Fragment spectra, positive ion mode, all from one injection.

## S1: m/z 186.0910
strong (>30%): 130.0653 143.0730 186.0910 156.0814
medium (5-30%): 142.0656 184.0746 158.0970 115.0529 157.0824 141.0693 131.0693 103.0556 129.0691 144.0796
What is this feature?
Ion C12H12NO+, likely [M+H]+ of C12H11NO; structure open. (p = 0.85). It comes off at 96 s.
Peak formulas, by exact mass: 186.0910: C12H12NO+ (precursor); 158.0970: C11H12N+ loss of CO; 156.0814: C11H10N+ loss of CH2O; 143.0730: C10H9N+•; 142.0656: C10H8N+ loss of C2H4O; 141.0693: C11H9+ loss of CH3NO; 130.0653: C9H8N+ loss of C3H4O; 129.0691: C10H9+ loss of C2H3NO

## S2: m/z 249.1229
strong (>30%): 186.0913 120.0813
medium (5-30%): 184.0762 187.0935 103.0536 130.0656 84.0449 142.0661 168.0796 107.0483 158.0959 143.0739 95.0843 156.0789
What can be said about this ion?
Best ion formula, uncertain: C13H17N2O3+. Another ion of the same compound would help confirm this. (p = 0.79). It comes off at 98 s.
Peak formulas, by exact mass: 186.0913: C12H12NO+ loss of CH5NO2; 184.0762: C12H10NO+ loss of CH7NO2; 158.0959: C11H12N+ loss of C2H5NO3; 130.0656: C9H8N+; 120.0813: C8H10N+; 107.0483: C7H7O+; 103.0536: C8H7+; 84.0449: C4H6NO+

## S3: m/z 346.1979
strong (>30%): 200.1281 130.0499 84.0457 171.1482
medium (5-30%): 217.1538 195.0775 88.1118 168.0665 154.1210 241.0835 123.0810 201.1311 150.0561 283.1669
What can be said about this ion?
Fragments with one fitting formula: 130.0499 C5H8NO3+, 123.0810 C8H11O+, 88.1118 C5H14N+. It comes off at 143 s.

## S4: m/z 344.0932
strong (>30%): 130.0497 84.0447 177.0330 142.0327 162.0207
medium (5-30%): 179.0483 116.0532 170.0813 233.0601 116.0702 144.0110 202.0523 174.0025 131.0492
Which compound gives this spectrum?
Fragments with one fitting formula: 130.0497 C5H8NO3+, 116.0702 C5H10NO2+, 84.0447 C4H6NO+. Commonly read as 84.0447 (glutamate or glutamine fragment), though other structures fit. It comes off at 175 s.

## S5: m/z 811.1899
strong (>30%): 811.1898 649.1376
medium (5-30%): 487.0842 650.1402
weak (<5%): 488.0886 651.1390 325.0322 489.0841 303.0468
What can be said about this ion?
Ion C33H40NaO22+, likely [M+Na]+ of C33H40O22; structure open. Likely class: Flavonoids. (p = 0.97). It comes off at 177 s.
Peak formulas, by exact mass: 811.1898: C33H40NaO22+ (precursor); 649.1376: C27H30NaO17+; 487.0842: C21H20NaO12+
Candidates for C33H40O22 [M+Na]+, with the chance of each: 0.06 O=c1c(OC2OC(CO)C(O)C(O)C2O)c(-c2ccc(O)c(O)c2)oc2cc(OC3OC(COC4OC(CO)C(O)C(O)C4O)C(O)C(O)C3O)cc(O)c12; 0.05 O=c1cc2oc(-c3cc(O)c(O)c(OC4OC(CO)C(O)C(O)C4O)c3)c(OC3OC(CO)C(O)C(O)C3O)cc-2c(OC2OC(CO)C(O)C(O)C2O)c1; 0.89 other

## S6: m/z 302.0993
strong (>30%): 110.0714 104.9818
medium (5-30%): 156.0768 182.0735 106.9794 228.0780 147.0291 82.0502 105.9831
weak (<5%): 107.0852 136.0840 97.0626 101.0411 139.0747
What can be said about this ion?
Fragments with one fitting formula: 156.0768 C6H10N3O2+, 147.0291 C5H7O5+, 110.0714 C5H8N3+. Commonly read as 110.0714 (histidine immonium), though other structures fit. It comes off at 190 s.

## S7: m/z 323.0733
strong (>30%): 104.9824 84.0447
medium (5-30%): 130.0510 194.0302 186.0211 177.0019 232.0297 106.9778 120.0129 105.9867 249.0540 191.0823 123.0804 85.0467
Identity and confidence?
[M+H]+ of C11H18N2O5S2, probably gamma-glutamyl-S-allylmercaptocysteine, C=CCSSCC(NC(=O)CCC(N)C(=O)O)C(=O)O. (p = 0.75). It comes off at 194 s.
Peak formulas, by exact mass: 249.0540: C8H13N2O5S+ loss of C3H6S; 194.0302: C6H12NO2S2+; 191.0823: C10H11N2O2+; 186.0211: C7H8NO3S+; 123.0804: C8H11O+; 84.0447: C4H6NO+
Candidates for C11H18N2O5S2 [M+H]+, with the chance of each: 0.75 gamma-glutamyl-S-allylmercaptocysteine, C=CCSSCC(NC(=O)CCC(N)C(=O)O)C(=O)O; 0.25 other

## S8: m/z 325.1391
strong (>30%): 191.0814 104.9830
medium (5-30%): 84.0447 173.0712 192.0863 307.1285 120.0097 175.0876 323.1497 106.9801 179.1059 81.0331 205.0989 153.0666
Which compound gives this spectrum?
Best ion formula, uncertain: C15H21N2O6+. (p = 0.87). It comes off at 195 s.
Peak formulas, by exact mass: 307.1285: C15H19N2O5+ loss of H2O; 191.0814: C10H11N2O2+; 179.1059: C11H15O2+; 175.0876: C10H11N2O+; 173.0712: C10H9N2O+; 153.0666: C7H9N2O2+; 84.0447: C4H6NO+; 81.0331: C5H5O+
Candidates for C15H20N2O6 [M+H]+, with the chance of each: 0.36 Quinoxalinedione + 2Methyl +, Cc1cc2[nH]c(=O)c(=O)n(CC(O)C(O)C(O)CO)c2cc1C; 0.06 Cc1cc2[nH]c(=O)c(=O)n(C(O)C(O)C(O)CCO)c2cc1C (in silico); 0.58 other

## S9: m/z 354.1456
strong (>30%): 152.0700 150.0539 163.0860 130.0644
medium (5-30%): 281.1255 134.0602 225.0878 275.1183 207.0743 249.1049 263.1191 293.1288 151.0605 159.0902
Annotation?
Ion C19H20N3O4+, likely [M+H]+ of C19H19N3O4; structure open. (p = 0.84). It comes off at 197 s.
Peak formulas, by exact mass: 293.1288: C18H17N2O2+ loss of CH3NO2; 275.1183: C18H15N2O+ loss of CH5NO3; 225.0878: C10H13N2O4+; 163.0860: C9H11N2O+; 152.0700: C8H10NO2+; 134.0602: C8H8NO+; 130.0644: C9H8N+
Candidates for C19H19N3O4 [M+H]+, with the chance of each: 0.46 Cc1ncc(CO)c(C2NC(C(=O)O)Cc3c2[nH]c2ccccc32)c1O; 0.09 Cc1ncc(CO)c(C=NC(Cc2c[nH]c3ccccc23)C(=O)O)c1O; 0.03 O=C(O)C1=CC(=CC=NC(Cc2c[nH]c3ccccc23)C(=O)O)CCN1; 0.42 other

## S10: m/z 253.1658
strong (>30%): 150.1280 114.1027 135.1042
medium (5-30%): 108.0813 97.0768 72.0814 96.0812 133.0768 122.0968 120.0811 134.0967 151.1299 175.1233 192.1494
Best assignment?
Ranked ion formulas (unconfirmed): C12H21N4O2+ (score 0.61, explains 73%). If C12H21N4O2+: assigned ions: 192.1494 C11H18N3+, 175.1233 C11H15N2+, 150.1280 C10H16N+, 134.0967 C9H12N+, 133.0768 C8H9N2+, 122.0968 C8H12N+, 120.0811 C8H10N+, 114.1027 C5H12N3+, 108.0813 C7H10N+, 97.0768 C5H9N2+, 96.0812 C6H10N+, 72.0814 C4H10N+. It comes off at 200 s.

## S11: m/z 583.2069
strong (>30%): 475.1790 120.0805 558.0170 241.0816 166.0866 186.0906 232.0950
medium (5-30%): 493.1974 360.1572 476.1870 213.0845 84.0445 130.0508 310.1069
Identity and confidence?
Fragments with one fitting formula: 166.0866 C9H12NO2+, 120.0805 C8H10N+, 84.0445 C4H6NO+. Commonly read as 120.0805 (phenylalanine immonium), 84.0445 (glutamate or glutamine fragment), though other structures fit. It comes off at 205 s.

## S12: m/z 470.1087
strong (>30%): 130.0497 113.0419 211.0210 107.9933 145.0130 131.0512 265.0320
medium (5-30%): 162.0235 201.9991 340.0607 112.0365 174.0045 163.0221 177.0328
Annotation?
Fragments with one fitting formula: 145.0130 C5H5O5+, 130.0497 C5H8NO3+. It comes off at 210 s.

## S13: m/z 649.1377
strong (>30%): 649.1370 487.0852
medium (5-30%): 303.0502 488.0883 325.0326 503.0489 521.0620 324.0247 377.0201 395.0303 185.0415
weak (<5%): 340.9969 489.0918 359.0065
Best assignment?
Tentatively q-Gal-glu, O=c1c(OC2OC(CO)C(O)C(O)C2O)c(-c2ccc(O)c(O)c2)oc2cc(OC3OC(CO)C(O)C(O)C3O)cc(O)c12 or a related isomer (C27H30O17, [M+Na]+). Likely class: Flavonoids. (p = 0.52). It comes off at 214 s.
Peak formulas, by exact mass: 649.1370: C27H30NaO17+ (precursor); 487.0852: C21H20NaO12+; 395.0303: C9H15O17+; 377.0201: C9H13O16+; 340.9969: C7H10NaO14+; 325.0326: C15H10NaO7+; 303.0502: C15H11O7+; 185.0415: C6H10NaO5+
Candidates for C27H30O17 [M+Na]+, with the chance of each: 0.10 q-Gal-glu, O=c1c(OC2OC(CO)C(O)C(O)C2O)c(-c2ccc(O)c(O)c2)oc2cc(OC3OC(CO)C(O)C(O)C3O)cc(O)c12; 0.90 other

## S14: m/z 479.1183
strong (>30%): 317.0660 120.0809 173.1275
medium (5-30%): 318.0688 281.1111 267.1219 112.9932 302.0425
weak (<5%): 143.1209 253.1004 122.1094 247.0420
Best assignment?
Losses from the precursor: C6H10O5 to 317.0660. Fragments with one fitting formula: 120.0809 C8H10N+. Commonly read as 120.0809 (phenylalanine immonium), though other structures fit. It comes off at 220 s.

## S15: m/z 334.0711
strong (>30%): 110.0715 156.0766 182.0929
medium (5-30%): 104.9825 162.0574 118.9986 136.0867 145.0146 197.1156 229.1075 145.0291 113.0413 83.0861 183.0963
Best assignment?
Fragments with one fitting formula: 156.0766 C6H10N3O2+, 136.0867 C7H10N3+, 110.0715 C5H8N3+. Commonly read as 110.0715 (histidine immonium), though other structures fit. It comes off at 226 s.

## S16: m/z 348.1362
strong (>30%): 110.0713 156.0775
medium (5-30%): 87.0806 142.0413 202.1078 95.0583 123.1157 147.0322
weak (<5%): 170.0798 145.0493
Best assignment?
Fragments with one fitting formula: 110.0713 C5H8N3+, 87.0806 C5H11O+. Commonly read as 110.0713 (histidine immonium), though other structures fit. It comes off at 227 s.

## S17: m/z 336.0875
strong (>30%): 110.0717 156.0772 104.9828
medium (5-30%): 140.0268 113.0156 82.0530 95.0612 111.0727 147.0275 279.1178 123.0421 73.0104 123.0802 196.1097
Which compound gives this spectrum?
Fragments with one fitting formula: 156.0772 C6H10N3O2+, 123.0802 C8H11O+, 110.0717 C5H8N3+. Commonly read as 110.0717 (histidine immonium), though other structures fit. It comes off at 233 s.

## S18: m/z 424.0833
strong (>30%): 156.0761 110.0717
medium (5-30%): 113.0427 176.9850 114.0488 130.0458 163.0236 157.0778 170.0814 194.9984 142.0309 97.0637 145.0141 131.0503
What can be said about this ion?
Fragments with one fitting formula: 170.0814 C8H12NO3+, 110.0717 C5H8N3+. Commonly read as 110.0717 (histidine immonium), though other structures fit. It comes off at 238 s.

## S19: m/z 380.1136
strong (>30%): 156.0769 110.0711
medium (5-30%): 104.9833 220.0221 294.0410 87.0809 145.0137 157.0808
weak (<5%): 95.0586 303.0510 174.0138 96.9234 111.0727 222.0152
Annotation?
Fragments with one fitting formula: 156.0769 C6H10N3O2+, 110.0711 C5H8N3+, 87.0809 C5H11O+. Commonly read as 110.0711 (histidine immonium), though other structures fit. It comes off at 246 s.

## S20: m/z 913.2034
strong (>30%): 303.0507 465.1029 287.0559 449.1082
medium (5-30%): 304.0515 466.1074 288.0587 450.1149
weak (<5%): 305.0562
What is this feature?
Best ion formula, uncertain: C42H41O23+. (p = 0.69). It comes off at 248 s.
Peak formulas, by exact mass: 465.1029: C21H21O12+; 449.1082: C21H21O11+; 303.0507: C15H11O7+; 287.0559: C15H11O6+

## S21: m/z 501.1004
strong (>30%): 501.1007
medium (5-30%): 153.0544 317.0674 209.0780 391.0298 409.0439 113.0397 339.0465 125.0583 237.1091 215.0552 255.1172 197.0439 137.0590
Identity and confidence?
Best ion formula, uncertain: C22H22NaO12+. (p = 0.85). It comes off at 253 s.
Peak formulas, by exact mass: 501.1007: C22H22NaO12+ (precursor); 391.0298: C17H11O11+; 339.0465: C16H12NaO7+; 215.0552: C9H11O6+; 209.0780: C9H14NaO4+; 197.0439: C9H9O5+; 153.0544: C8H9O3+; 137.0590: C8H9O2+; 125.0583: C5H10NaO2+

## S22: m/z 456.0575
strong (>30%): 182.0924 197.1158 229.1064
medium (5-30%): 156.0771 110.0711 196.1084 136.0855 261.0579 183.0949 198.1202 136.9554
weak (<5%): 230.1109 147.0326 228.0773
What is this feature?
Fragments with one fitting formula: 156.0771 C6H10N3O2+, 110.0711 C5H8N3+. It comes off at 257 s.

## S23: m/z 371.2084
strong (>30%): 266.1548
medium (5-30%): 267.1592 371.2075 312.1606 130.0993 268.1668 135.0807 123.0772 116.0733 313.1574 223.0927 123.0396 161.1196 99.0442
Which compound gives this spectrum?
Ranked ion formulas (unconfirmed): C18H32N2O4P+ (score 0.14, explains 69%). Fragments with one fitting formula: 135.0807 C9H11O+, 99.0442 C5H7O2+. It comes off at 263 s.

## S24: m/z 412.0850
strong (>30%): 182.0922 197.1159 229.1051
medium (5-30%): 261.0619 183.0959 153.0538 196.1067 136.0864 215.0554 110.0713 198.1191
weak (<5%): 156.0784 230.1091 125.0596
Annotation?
Fragments with one fitting formula: 136.0864 C7H10N3+, 110.0713 C5H8N3+. It comes off at 270 s.

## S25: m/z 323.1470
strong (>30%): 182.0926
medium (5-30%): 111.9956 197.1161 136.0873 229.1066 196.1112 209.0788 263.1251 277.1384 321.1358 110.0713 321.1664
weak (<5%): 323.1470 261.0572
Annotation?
Fragments with one fitting formula: 136.0873 C7H10N3+, 110.0713 C5H8N3+. It comes off at 271 s.

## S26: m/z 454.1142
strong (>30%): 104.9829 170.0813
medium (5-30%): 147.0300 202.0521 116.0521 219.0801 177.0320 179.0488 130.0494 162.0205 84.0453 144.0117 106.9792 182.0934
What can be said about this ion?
Fragments with one fitting formula: 170.0813 C8H12NO3+, 130.0494 C5H8NO3+. It comes off at 272 s.

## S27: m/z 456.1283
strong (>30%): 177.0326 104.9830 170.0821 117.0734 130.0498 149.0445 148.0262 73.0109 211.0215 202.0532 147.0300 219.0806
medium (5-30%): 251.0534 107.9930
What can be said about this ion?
Fragments with one fitting formula: 149.0445 C5H9O5+, 130.0498 C5H8NO3+. It comes off at 273 s.

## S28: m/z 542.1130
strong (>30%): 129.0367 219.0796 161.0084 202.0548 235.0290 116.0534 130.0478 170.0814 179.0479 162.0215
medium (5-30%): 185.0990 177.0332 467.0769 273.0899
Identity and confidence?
Fragments with one fitting formula: 170.0814 C8H12NO3+. It comes off at 290 s.

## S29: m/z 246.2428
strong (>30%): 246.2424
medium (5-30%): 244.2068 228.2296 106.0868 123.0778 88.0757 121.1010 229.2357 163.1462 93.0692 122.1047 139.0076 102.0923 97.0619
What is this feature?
Best ion formula, uncertain: C14H32NO2+. It comes off at 305 s.

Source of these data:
Organism listed for the study: Homo sapiens
Mass spectrometer: maXis
Run details: method: C18 RP-UHPLC, positive polarity, Bruker maXis Impact; material: winter.onions; extract: ethanol
Project: CIAO C18-LC-MS/MS Positive Polarity
